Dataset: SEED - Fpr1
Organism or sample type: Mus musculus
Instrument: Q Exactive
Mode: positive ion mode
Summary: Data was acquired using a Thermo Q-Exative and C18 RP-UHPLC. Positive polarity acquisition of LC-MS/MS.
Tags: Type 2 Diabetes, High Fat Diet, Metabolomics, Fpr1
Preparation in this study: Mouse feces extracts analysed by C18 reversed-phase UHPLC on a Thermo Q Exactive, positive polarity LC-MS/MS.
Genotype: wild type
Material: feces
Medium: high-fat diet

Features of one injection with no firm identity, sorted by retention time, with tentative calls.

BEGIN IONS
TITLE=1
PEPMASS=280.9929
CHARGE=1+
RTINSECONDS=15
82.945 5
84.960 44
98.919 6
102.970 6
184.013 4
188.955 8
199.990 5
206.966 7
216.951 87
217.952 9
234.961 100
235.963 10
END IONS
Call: Likely inorganic or metal-containing ion.

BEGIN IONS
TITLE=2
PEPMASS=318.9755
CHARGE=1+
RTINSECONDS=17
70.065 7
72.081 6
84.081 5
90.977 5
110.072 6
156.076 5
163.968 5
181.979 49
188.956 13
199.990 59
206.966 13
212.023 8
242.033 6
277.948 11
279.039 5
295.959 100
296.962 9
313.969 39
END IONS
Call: Low-mass fragments fit 110.072 C5H8N3+, 84.081 C5H10N+, 72.081 C4H10N+, 70.065 C4H8N+. No formula scored well. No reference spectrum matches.

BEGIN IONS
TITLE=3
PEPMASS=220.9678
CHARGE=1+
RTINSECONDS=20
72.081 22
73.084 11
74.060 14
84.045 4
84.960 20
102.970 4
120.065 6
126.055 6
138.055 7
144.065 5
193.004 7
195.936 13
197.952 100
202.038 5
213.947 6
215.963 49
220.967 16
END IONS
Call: Likely inorganic or metal-containing ion.
